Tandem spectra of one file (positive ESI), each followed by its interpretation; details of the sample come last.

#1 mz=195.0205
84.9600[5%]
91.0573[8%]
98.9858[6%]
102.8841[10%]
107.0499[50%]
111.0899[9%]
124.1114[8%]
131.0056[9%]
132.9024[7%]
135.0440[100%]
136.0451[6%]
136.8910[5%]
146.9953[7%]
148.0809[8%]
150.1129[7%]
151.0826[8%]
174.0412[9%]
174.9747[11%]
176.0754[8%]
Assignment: Low-mass fragments fit 107.0499 C7H7O+. RT = 5.3 min

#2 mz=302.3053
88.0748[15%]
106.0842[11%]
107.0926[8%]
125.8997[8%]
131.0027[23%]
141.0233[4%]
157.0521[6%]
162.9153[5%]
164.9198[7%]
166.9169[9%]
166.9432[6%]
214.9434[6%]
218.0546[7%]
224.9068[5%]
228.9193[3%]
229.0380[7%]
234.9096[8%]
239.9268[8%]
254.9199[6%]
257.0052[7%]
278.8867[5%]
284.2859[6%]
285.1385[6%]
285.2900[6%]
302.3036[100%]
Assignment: Tentative composition C18H40NO2+. RT = 5.1 min

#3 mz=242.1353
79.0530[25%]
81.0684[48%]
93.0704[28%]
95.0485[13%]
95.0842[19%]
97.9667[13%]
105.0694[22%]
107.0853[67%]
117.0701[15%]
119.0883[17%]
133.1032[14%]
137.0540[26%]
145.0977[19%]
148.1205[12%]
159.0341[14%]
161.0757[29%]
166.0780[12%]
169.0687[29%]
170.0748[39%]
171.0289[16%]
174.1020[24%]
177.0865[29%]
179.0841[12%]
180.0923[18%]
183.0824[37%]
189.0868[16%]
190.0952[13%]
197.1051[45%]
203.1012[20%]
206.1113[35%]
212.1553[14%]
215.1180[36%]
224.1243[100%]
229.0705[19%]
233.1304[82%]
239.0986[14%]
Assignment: Mass differences fit H2O to 224.1243. Low-mass fragments fit 174.1020 C10H12N3+. RT = 4.9 min

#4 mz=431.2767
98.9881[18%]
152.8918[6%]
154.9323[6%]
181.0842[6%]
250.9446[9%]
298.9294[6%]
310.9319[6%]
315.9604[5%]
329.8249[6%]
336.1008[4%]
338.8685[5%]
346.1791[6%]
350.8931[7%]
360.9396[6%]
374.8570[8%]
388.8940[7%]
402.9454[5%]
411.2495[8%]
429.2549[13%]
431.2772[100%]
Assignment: Composition C24H40NaO5+; not identified further. A better scan would help confirm this. RT = 4.8 min

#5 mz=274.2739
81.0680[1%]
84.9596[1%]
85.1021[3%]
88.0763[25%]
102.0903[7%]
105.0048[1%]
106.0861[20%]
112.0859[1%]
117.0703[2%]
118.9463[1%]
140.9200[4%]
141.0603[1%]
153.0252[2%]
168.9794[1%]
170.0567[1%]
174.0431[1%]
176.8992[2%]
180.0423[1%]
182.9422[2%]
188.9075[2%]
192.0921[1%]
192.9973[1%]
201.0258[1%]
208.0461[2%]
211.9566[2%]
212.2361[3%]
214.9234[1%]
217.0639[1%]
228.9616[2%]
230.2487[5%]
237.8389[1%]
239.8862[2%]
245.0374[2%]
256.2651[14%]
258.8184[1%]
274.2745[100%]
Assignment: [M+H]+ of C16H35NO2; a weak lead is Lauryldiethanolamine, CCCCCCCCCCCCN(CCO)CCO or something close to it. Likely class: Organonitrogen compounds. (p = 0.56). RT = 4.4 min.
Fragment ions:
m/z 274.2745 C16H36NO2+ precursor
m/z 230.2487 C14H32NO+
m/z 212.2361 C14H30N+
m/z 106.0861 C4H12NO2+
m/z 88.0763 C4H10NO+
m/z 85.1021 C6H13+
Ranked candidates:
Lauryldiethanolamine, CCCCCCCCCCCCN(CCO)CCO as [M+H]+ 0.56
Palmitic acid, CCCCCCCCCCCCCCCC(=O)O as [M+NH4]+ 0.08
other 0.36

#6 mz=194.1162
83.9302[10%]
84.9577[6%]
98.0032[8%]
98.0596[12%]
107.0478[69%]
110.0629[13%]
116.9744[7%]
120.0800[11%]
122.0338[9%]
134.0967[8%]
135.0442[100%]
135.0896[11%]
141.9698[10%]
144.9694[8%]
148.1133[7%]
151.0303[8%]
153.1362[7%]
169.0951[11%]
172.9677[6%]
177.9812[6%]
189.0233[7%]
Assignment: Low-mass fragments fit 134.0967 C9H12N+, 120.0800 C8H10N+. RT = 3.8 min

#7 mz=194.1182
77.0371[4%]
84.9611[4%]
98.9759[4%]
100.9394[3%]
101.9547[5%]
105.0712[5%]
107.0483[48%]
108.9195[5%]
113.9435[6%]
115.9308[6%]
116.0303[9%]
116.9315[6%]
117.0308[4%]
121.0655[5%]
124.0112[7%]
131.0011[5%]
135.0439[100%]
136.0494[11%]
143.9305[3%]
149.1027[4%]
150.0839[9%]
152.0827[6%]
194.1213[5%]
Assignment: Composition C11H16NO2+; not identified further. A better scan would help confirm this. (p = 0.98). RT = 4.7 min.
Fragment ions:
m/z 135.0439 C8H7O2+
m/z 121.0655 C8H9O+
m/z 107.0483 C7H7O+
Ranked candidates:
(4-carboxyphenyl)methyl-trimethylazanium, C[N+](C)(C)Cc1ccc(C(=O)O)cc1 as [M]+ 0.13
2-phenyl-2-(trimethylazaniumyl)acetate, C[N+](C)(C)C(C(=O)[O-])c1ccccc1 as [M+H]+ 0.03
C[N+](C)(C)CC(=O)c1ccc(O)cc1 as [M]+ (in silico) 0.03
other 0.81

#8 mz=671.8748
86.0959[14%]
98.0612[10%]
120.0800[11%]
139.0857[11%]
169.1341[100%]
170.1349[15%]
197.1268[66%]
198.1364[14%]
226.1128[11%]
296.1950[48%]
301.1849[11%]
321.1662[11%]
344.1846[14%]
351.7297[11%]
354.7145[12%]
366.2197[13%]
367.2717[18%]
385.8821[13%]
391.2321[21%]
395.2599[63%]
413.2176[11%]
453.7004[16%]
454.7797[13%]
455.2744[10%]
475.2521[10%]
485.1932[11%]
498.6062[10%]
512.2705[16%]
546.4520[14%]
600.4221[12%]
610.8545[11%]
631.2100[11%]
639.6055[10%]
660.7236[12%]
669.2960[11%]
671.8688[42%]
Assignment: Low-mass fragments fit 169.1341 C9H17N2O+, 120.0800 C8H10N+, 86.0959 C5H12N+. RT = 3.4 min

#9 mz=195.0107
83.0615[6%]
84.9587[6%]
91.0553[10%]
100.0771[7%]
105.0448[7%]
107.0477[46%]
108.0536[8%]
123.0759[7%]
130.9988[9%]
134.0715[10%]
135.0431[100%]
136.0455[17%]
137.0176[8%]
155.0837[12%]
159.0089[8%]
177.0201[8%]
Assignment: Tentative composition C9H7O3S+. A better scan would help confirm this. (p = 0.73). RT = 5.4 min.
Fragment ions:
m/z 135.0431 C8H7O2+

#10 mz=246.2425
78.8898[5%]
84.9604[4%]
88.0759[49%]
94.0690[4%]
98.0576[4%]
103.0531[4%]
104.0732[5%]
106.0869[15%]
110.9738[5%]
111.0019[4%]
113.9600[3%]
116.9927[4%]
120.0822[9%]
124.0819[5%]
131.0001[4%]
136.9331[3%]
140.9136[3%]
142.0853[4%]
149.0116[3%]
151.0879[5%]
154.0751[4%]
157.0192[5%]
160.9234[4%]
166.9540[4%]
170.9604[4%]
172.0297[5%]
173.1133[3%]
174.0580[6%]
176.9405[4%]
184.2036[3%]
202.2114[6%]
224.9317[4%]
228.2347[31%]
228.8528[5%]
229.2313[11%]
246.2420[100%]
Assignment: Composition C14H32NO2+; not identified further. RT = 3.6 min

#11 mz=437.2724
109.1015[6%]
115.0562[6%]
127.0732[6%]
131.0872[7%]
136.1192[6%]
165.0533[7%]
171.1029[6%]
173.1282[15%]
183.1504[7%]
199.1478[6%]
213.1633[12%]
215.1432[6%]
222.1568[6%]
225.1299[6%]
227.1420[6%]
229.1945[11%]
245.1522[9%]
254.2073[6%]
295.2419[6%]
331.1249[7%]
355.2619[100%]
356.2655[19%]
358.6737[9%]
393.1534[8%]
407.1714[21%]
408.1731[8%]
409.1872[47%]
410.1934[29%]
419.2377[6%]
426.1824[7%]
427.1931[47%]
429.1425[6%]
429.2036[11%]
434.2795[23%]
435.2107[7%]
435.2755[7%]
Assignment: Tentative composition C25H41O4S+. A better scan would help confirm this. Much of the strong signal is not assigned to this ion. RT = 4.9 min

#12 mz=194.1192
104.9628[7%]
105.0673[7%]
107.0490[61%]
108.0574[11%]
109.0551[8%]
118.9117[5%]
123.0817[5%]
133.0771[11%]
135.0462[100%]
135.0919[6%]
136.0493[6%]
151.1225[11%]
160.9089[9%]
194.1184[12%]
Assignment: Mass differences fit C3H9N to 135.0462. RT = 5.2 min

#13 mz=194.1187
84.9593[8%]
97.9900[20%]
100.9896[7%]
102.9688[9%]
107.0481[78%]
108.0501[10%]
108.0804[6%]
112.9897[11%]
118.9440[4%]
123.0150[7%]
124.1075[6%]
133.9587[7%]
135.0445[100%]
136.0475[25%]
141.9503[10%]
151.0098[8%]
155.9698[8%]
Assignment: Tentative composition C11H16NO2+. A better scan would help confirm this. RT = 3.9 min

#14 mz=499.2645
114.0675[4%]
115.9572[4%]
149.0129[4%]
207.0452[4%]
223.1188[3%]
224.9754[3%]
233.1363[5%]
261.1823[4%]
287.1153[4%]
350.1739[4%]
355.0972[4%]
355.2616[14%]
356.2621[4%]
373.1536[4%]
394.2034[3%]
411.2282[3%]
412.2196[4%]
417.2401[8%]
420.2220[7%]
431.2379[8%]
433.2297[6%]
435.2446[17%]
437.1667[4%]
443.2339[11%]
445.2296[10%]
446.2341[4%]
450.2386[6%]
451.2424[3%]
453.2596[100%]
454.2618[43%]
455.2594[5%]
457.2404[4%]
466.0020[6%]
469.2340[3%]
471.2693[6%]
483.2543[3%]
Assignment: Tentative composition C27H40NaO7+. A better scan would help confirm this. (p = 0.78). RT = 4.9 min.
Fragment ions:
m/z 471.2693 C26H40NaO6+
m/z 453.2596 C26H38NaO5+
m/z 431.2379 C23H36NaO6+

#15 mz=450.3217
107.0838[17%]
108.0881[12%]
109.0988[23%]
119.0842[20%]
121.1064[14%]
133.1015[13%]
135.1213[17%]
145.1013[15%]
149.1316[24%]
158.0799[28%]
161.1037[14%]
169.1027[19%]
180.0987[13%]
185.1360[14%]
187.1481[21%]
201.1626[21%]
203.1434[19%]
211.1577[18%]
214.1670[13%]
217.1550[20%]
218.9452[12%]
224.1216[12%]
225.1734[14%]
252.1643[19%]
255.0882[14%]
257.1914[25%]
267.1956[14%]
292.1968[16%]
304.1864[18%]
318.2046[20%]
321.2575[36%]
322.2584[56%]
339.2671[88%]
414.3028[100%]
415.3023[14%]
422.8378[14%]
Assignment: Composition C26H44NO5+; not identified further. RT = 5.1 min

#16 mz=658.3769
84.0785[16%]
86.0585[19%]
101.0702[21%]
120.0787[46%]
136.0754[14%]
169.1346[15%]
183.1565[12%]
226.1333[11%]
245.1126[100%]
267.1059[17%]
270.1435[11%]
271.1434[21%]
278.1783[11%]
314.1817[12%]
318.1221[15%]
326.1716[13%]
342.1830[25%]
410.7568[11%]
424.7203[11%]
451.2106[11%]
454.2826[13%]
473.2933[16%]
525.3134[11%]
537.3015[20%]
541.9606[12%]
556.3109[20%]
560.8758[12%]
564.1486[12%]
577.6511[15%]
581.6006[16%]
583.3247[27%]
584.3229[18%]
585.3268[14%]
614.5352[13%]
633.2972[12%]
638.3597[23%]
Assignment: Low-mass fragments fit 101.0702 C4H9N2O+. RT = 3.6 min

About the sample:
Sample origin: Peptoniphilus lacrimalis
MS platform: maXis
Study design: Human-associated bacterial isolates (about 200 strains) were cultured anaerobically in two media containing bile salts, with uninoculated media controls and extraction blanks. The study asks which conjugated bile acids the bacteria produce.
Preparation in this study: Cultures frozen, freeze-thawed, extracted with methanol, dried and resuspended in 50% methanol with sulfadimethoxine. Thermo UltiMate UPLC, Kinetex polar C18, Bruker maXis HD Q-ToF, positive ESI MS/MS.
Sample: material: bacterial culture; method: polar C18 reverse phase, positive ESI, maXis Q-ToF; medium: reinforced clostridial medium with bile salts; time: 72 h anaerobic incubation; extract: methanol; strain: Peptoniphilus lacrimalis DNF00528
Data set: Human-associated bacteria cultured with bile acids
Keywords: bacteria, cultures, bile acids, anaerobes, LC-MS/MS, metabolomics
